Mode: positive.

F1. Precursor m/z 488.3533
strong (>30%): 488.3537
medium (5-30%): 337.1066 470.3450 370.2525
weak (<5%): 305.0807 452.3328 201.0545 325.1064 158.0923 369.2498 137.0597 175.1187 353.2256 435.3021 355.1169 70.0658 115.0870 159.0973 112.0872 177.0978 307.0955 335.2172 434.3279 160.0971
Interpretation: Precursor loses 2 H2O to 452.3328. Low-mass fragments fit 158.0923 C6H12N3O2+, 115.0870 C5H11N2O+, 70.0658 C4H8N+. RT = 297 s

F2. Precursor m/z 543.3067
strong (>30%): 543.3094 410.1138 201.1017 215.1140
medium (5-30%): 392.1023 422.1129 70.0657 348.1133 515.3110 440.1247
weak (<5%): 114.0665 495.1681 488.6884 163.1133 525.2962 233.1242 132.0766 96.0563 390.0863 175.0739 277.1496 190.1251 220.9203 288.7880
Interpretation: Precursor loses CO to 515.3110. Low-mass fragments fit 70.0657 C4H8N+. RT = 297 s

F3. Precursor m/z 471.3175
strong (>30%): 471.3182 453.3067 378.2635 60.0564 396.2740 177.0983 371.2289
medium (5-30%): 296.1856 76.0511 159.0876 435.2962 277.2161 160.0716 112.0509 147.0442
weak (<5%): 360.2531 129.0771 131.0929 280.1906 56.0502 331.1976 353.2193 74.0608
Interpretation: Precursor loses H2O to 453.3067, 2 H2O to 435.2962. Formula candidates: C23H43N4O6+ (100% of fragment height). The first would be C23H42N4O6 as [M+H]+. Under C23H43N4O6+: main product ions: 453.3067 C23H41N4O5+, 435.2962 C23H39N4O4+, 396.2740 C22H38NO5+, 378.2635 C22H36NO4+, 371.2289 C17H31N4O5+, 360.2531 C22H34NO3+, 353.2193 C17H29N4O4+, 331.1976 C14H27N4O5+, 296.1856 C16H26NO4+, 280.1906 C16H26NO3+, 277.2161 C18H29O2+, 177.0983 C5H13N4O3+, 160.0716 C5H10N3O3+, 159.0876 C5H11N4O2+, 147.0442 C9H7O2+, 131.0929 C4H11N4O+, 129.0771 C4H9N4O+, 112.0509 C4H6N3O+, 74.0608 C3H8NO+, 56.0502 C3H6N+. RT = 298 s

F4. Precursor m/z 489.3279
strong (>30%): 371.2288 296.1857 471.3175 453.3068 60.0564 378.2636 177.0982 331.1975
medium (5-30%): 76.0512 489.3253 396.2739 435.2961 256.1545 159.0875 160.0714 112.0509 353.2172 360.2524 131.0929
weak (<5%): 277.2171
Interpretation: Precursor loses H2O to 471.3175, 2 H2O to 453.3068, 3 H2O to 435.2961. Formula candidates: C23H45N4O7+ (100% of fragment height). The first would be C23H44N4O7 as [M+H]+. Under C23H45N4O7+: fragments: 471.3175 C23H43N4O6+, 453.3068 C23H41N4O5+, 435.2961 C23H39N4O4+, 396.2739 C22H38NO5+, 378.2636 C22H36NO4+, 371.2288 C17H31N4O5+, 331.1975 C14H27N4O5+, 296.1857 C16H26NO4+, 277.2171 C18H29O2+, 256.1545 C13H22NO4+, 177.0982 C5H13N4O3+, 160.0714 C5H10N3O3+, 159.0875 C5H11N4O2+, 131.0929 C4H11N4O+, 112.0509 C4H6N3O+. RT = 299 s

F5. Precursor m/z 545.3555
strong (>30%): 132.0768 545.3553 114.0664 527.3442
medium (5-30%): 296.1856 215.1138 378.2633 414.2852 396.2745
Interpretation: Precursor loses H2O to 527.3442. Formula candidates: C26H49N4O8+ (97% of fragment height). RT = 299 s

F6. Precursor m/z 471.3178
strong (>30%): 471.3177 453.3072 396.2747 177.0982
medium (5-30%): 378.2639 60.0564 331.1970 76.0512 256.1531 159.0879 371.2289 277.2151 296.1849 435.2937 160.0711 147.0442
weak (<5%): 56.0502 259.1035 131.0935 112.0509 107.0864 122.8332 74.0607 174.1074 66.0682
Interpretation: Precursor loses H2O to 453.3072. Formula candidates: C23H43N4O6+ (97% of fragment height). The first would be C23H42N4O6 as [M+H]+. Under C23H43N4O6+: peaks explained: 453.3072 C23H41N4O5+, 396.2747 C22H38NO5+, 378.2639 C22H36NO4+, 371.2289 C17H31N4O5+, 331.1970 C14H27N4O5+, 296.1849 C16H26NO4+, 259.1035 C9H15N4O5+, 177.0982 C5H13N4O3+, 160.0711 C5H10N3O3+, 159.0879 C5H11N4O2+, 147.0442 C9H7O2+, 131.0935 C4H11N4O+, 112.0509 C4H6N3O+, 107.0864 C8H11+, 74.0607 C3H8NO+, 56.0502 C3H6N+. RT = 299 s

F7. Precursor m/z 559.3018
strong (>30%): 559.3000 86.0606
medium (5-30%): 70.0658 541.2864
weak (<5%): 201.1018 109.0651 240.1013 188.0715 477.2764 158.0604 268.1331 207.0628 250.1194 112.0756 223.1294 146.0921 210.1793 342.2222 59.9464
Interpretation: Low-mass fragments fit 146.0921 C5H12N3O2+, 109.0651 C7H9O+, 86.0606 C4H8NO+, 70.0658 C4H8N+. RT = 300 s

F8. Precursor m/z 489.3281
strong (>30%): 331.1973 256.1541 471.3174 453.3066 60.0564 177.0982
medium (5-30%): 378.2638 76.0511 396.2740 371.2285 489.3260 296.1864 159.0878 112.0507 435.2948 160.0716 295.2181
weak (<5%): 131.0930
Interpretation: Precursor loses H2O to 471.3174, 2 H2O to 453.3066. Formula candidates: C23H45N4O7+ (98% of fragment height). The first would be C23H44N4O7 as [M+H]+. Under C23H45N4O7+: main product ions: 471.3174 C23H43N4O6+, 453.3066 C23H41N4O5+, 396.2740 C22H38NO5+, 378.2638 C22H36NO4+, 371.2285 C17H31N4O5+, 331.1973 C14H27N4O5+, 296.1864 C16H26NO4+, 295.2181 C20H27N2+, 256.1541 C13H22NO4+, 177.0982 C5H13N4O3+, 160.0716 C5H10N3O3+, 159.0878 C5H11N4O2+, 131.0930 C4H11N4O+, 112.0507 C4H6N3O+. RT = 300 s

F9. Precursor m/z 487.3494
strong (>30%): 293.2109 [C18H29O3+] 487.3501 [C24H47N4O6+ precursor] 177.0981 [C5H13N4O3+] 311.2215 [C18H31O4+] 211.1327 [C12H19O3+]
medium (5-30%): 469.3415 275.2005 329.2179 [C15H29N4O4+] 223.1326 [C13H19O3+] 227.1274 [C12H19O4+] 173.1173 [C9H17O3+] 193.1224 [C12H17O2+]
weak (<5%): 139.1119 [C9H15O+] 160.0715 [C5H10N3O3+]
Interpretation: C24H47N4O6+; most likely C24H46N4O6 as [M+H]+. No structure assigned. A better scan would help confirm this. RT = 300 s

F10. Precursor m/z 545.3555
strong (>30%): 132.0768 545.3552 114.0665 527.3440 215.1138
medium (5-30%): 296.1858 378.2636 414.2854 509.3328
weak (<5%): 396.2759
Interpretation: Precursor loses H2O to 527.3440. Formula candidates: C26H49N4O8+ (100% of fragment height). RT = 300 s

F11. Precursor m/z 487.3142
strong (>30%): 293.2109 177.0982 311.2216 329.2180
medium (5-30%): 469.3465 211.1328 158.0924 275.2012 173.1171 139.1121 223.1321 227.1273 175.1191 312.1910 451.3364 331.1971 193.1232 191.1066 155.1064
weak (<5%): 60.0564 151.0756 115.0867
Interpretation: Low-mass fragments fit 158.0924 C6H12N3O2+, 139.1121 C9H15O+. RT = 301 s

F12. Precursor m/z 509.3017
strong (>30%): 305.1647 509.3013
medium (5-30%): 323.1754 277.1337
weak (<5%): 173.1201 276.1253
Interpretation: Formula candidates: C30H41N2O5+ (100% of fragment height). RT = 301 s

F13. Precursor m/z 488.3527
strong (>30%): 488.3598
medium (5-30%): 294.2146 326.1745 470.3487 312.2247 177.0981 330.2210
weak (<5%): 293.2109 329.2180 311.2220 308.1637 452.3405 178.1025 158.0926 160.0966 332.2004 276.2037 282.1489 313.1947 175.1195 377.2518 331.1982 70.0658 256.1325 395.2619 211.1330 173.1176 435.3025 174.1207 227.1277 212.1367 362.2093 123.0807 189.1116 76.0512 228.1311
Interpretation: Low-mass fragments fit 173.1176 C9H17O3+, 158.0926 C6H12N3O2+, 123.0807 C8H11O+, 70.0658 C4H8N+. RT = 302 s

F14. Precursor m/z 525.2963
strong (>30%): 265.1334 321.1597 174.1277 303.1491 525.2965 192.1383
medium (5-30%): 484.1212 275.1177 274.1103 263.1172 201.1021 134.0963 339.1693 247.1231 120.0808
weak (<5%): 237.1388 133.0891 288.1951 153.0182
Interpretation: Formula candidates: C30H41N2O6+ (91% of fragment height). The first would be C30H40N2O6 as [M+H]+. Under C30H41N2O6+: peaks explained: 339.1693 C20H23N2O3+, 321.1597 C20H21N2O2+, 303.1491 C20H19N2O+, 288.1951 C18H26NO2+, 275.1177 C18H15N2O+, 265.1334 C17H17N2O+, 263.1172 C17H15N2O+, 247.1231 C17H15N2+, 237.1388 C16H17N2+, 201.1021 C12H13N2O+, 192.1383 C12H18NO+, 174.1277 C12H16N+, 153.0182 C7H5O4+, 134.0963 C9H12N+, 120.0808 C8H10N+. RT = 302 s

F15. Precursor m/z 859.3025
strong (>30%): 287.0549 [C15H11O6+]
medium (5-30%): 393.1905 [C21H29O7+] 329.1746 [C20H25O4+] 111.0444 [C6H7O2+] 247.1325 [C15H19O3+] 347.1853 [C20H27O5+] 357.1696 [C21H25O5+] 317.1393 [C18H21O5+] 205.1221 [C13H17O2+] 411.2006 [C21H31O8+] 375.1794 [C21H27O6+] 203.1068 [C13H15O2+] 163.1118 [C11H15O+] 187.1116 [C13H15O+] 339.1585 [C21H23O4+] 109.0652 [C7H9O+] 161.0963 [C11H13O+] 85.0289 [C4H5O2+]
weak (<5%): 229.1218 [C15H17O2+] 83.0497 [C5H7O+] 99.0444 [C5H7O2+] 217.1220 [C14H17O2+]
Interpretation: Ion formula probably C42H51O19+. RT = 302 s

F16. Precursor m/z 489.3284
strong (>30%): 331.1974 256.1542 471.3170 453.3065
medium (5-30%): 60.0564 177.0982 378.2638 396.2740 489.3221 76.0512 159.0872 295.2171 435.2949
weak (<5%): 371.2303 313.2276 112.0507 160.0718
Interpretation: Precursor loses H2O to 471.3170, 2 H2O to 453.3065. Formula candidates: C23H45N4O7+ (100% of fragment height). The first would be C23H44N4O7 as [M+H]+. Under C23H45N4O7+: assigned ions: 471.3170 C23H43N4O6+, 453.3065 C23H41N4O5+, 396.2740 C22H38NO5+, 378.2638 C22H36NO4+, 331.1974 C14H27N4O5+, 313.2276 C20H29N2O+, 295.2171 C20H27N2+, 256.1542 C13H22NO4+, 177.0982 C5H13N4O3+, 160.0718 C5H10N3O3+, 159.0872 C5H11N4O2+, 112.0507 C4H6N3O+. RT = 302 s

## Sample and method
Organism or sample type: Indigofera suffruticosa
MS platform: Orbitrap Fusion
Setting: botanical garden, adult live plants
Study: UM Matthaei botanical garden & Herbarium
